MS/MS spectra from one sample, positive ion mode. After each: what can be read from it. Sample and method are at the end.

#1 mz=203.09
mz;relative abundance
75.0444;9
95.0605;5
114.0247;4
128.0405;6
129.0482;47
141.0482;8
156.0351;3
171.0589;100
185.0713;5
By mass alone: 95.0605 C5H7N2+, 75.0444 C3H7O2+. Retention 180 s.

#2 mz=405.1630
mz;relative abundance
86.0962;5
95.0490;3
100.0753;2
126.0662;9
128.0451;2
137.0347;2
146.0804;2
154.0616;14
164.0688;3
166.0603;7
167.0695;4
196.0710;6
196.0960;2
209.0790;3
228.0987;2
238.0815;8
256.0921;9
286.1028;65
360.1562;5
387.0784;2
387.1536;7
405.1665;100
By mass alone: 126.0662 C5H8N3O+, 86.0962 C5H12N+. Retention 181 s.

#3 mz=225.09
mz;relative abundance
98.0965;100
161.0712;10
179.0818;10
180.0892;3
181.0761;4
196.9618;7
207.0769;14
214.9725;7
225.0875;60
By mass alone: 98.0965 C6H12N+. Retention 183 s.

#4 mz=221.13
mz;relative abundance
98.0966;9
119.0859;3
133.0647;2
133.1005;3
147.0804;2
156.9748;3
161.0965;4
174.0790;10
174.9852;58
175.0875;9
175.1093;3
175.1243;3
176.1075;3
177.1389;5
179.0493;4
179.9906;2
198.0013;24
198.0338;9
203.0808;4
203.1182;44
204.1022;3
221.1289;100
By mass alone: 119.0859 C9H11+, 98.0966 C6H12N+. Retention 189 s.

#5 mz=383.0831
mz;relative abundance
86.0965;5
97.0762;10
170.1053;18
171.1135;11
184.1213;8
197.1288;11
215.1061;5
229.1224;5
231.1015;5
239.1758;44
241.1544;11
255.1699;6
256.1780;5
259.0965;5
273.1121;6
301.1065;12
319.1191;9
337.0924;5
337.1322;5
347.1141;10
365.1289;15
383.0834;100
By mass alone: 97.0762 C5H9N2+, 86.0965 C5H12N+. Retention 192 s.

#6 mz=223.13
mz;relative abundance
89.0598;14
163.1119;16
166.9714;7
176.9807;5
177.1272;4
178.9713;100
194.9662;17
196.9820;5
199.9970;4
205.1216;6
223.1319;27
By mass alone: 89.0598 C4H9O2+. Retention 192 s.

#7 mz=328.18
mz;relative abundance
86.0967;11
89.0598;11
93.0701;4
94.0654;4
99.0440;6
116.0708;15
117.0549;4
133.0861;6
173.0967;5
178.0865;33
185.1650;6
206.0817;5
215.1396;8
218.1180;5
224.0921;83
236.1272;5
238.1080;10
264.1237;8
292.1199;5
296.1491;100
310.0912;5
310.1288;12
By mass alone: 133.0861 C6H13O3+, 116.0708 C5H10NO2+, 89.0598 C4H9O2+, 86.0967 C5H12N+. Retention 198 s.

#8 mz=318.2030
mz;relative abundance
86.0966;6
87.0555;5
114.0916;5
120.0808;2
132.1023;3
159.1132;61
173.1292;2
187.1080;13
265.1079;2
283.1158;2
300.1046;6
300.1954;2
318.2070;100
By mass alone: 159.1132 C7H15N2O2+, 114.0916 C6H12NO+, 87.0555 C3H7N2O+, 86.0966 C5H12N+. Retention 201 s.

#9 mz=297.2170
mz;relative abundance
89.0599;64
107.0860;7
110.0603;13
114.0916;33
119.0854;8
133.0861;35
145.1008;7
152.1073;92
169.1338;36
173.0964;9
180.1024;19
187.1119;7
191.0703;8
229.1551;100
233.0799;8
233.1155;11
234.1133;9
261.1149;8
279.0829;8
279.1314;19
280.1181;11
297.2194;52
By mass alone: 169.1338 C9H17N2O+, 152.1073 C9H14NO+, 145.1008 C11H13+, 133.0861 C6H13O3+, 119.0854 C9H11+, 114.0916 C6H12NO+, 110.0603 C6H8NO+, 107.0860 C8H11+, 89.0599 C4H9O2+. Commonly read as 133.0861 (polyethylene glycol unit), 89.0599 (polyethylene glycol unit), though other structures fit. Retention 204 s.

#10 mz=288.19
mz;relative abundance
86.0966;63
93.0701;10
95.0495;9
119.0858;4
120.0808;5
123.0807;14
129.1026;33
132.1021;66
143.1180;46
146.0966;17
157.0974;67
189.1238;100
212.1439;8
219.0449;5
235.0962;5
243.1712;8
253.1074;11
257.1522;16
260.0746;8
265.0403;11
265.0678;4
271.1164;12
By mass alone: 143.1180 C7H15N2O+, 132.1021 C6H14NO2+, 93.0701 C7H9+, 86.0966 C5H12N+. Commonly read as 86.0966 (leucine or isoleucine immonium), though other structures fit. Retention 208 s.

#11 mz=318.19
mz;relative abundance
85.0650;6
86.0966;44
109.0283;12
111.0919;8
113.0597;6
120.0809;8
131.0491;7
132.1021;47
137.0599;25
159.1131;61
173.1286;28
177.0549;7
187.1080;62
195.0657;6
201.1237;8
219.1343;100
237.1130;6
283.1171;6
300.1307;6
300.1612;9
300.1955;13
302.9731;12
By mass alone: 159.1131 C7H15N2O2+, 132.1021 C6H14NO2+, 120.0809 C8H10N+, 111.0919 C6H11N2+, 86.0966 C5H12N+, 85.0650 C5H9O+. Commonly read as 86.0966 (leucine or isoleucine immonium), though other structures fit. Retention 209 s.

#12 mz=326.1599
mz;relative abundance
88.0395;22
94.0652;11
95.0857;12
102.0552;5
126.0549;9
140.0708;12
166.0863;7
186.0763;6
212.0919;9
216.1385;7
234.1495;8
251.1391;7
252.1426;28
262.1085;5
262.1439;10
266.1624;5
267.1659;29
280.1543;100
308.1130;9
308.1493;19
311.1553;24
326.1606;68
By mass alone: 140.0708 C7H10NO2+, 102.0552 C4H8NO2+, 95.0857 C7H11+, 94.0652 C6H8N+, 88.0395 C3H6NO2+. Retention 210 s.

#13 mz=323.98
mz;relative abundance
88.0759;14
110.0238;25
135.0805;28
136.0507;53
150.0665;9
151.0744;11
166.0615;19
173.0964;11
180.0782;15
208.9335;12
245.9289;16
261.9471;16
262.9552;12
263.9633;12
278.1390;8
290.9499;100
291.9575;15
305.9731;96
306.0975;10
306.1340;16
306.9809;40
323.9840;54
By mass alone: 110.0238 C5H4NO2+, 88.0759 C4H10NO+. Retention 210 s.

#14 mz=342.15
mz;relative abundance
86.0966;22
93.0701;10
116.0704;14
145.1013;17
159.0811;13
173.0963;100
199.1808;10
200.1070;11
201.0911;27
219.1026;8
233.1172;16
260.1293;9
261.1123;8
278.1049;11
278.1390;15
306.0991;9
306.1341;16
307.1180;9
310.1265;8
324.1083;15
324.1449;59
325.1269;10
Probably not a sample metabolite as such: calcium adduct ion, CaC11H30N2O5S+. Retention 211 s.

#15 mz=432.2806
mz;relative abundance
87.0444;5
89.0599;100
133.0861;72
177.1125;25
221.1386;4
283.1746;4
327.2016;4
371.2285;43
By mass alone: 133.0861 C6H13O3+, 89.0599 C4H9O2+. Commonly read as 133.0861 (polyethylene glycol unit), 89.0599 (polyethylene glycol unit), though other structures fit. Retention 215 s.

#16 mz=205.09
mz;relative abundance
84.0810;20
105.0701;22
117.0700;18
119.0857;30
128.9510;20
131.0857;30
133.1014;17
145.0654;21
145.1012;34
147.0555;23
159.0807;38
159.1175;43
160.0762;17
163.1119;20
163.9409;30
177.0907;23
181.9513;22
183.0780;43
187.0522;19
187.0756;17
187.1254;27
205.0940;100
By mass alone: 145.1012 C11H13+. Retention 216 s.

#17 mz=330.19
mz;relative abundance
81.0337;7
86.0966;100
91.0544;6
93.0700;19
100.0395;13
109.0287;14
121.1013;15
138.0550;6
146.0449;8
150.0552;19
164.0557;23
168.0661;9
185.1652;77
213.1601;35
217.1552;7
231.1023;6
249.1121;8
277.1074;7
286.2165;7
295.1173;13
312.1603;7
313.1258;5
By mass alone: 168.0661 C8H10NO3+, 121.1013 C9H13+, 109.0287 C6H5O2+, 100.0395 C4H6NO2+, 93.0700 C7H9+, 91.0544 C7H7+, 86.0966 C5H12N+, 81.0337 C5H5O+. Commonly read as 86.0966 (leucine or isoleucine immonium), though other structures fit. Retention 220 s.

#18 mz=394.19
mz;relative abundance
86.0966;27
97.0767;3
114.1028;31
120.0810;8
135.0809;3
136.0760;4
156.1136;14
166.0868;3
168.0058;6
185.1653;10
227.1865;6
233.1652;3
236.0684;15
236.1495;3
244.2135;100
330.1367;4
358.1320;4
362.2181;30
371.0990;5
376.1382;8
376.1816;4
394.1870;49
By mass alone: 120.0810 C8H10N+, 114.1028 C5H12N3+, 86.0966 C5H12N+. Commonly read as 86.0966 (leucine or isoleucine immonium), though other structures fit. Retention 223 s.

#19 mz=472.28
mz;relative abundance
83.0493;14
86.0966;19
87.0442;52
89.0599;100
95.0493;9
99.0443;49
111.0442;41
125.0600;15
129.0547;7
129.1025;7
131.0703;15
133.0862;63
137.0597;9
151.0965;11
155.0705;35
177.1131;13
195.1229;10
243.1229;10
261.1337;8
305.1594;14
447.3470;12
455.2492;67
By mass alone: 155.0705 C8H11O3+, 133.0862 C6H13O3+, 129.1025 C6H13N2O+, 129.0547 C6H9O3+, 125.0600 C7H9O2+, 111.0442 C6H7O2+, 99.0443 C5H7O2+, 95.0493 C6H7O+, 89.0599 C4H9O2+, 87.0442 C4H7O2+, 86.0966 C5H12N+, 83.0493 C5H7O+. Commonly read as 133.0862 (polyethylene glycol unit), 89.0599 (polyethylene glycol unit), 86.0966 (leucine or isoleucine immonium), though other structures fit. Retention 226 s.

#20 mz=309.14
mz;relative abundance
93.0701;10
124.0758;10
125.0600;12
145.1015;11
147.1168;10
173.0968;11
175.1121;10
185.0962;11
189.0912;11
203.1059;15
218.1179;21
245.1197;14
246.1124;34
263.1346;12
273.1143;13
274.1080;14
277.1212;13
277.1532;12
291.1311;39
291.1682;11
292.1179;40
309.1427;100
By mass alone: 145.1015 C11H13+, 124.0758 C7H10NO+, 93.0701 C7H9+. Retention 227 s.

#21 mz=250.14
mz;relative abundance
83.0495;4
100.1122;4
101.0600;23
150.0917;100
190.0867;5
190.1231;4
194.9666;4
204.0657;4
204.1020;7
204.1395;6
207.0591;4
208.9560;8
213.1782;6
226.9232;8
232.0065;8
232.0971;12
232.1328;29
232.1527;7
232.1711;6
By mass alone: 101.0600 C5H9O2+. Retention 236 s.

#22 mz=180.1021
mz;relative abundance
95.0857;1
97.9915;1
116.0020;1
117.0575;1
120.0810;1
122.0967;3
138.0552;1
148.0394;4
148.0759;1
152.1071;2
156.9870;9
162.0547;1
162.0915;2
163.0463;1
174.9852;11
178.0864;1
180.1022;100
By mass alone: 152.1071 C9H14NO+, 138.0552 C7H8NO2+, 122.0967 C8H12N+, 120.0810 C8H10N+. Retention 239 s.

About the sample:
Source given for the study: Pseudonitzschia
Mass spectrometer: Q-Exactive
Study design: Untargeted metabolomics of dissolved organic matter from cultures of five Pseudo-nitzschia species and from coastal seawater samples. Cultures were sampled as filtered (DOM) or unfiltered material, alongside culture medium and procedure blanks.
Sample: material: coastal seawater dissolved organic matter; extract: unfiltered; setting: coastal seawater site
Study: Pseudonitzschia Metabolomes
Keywords: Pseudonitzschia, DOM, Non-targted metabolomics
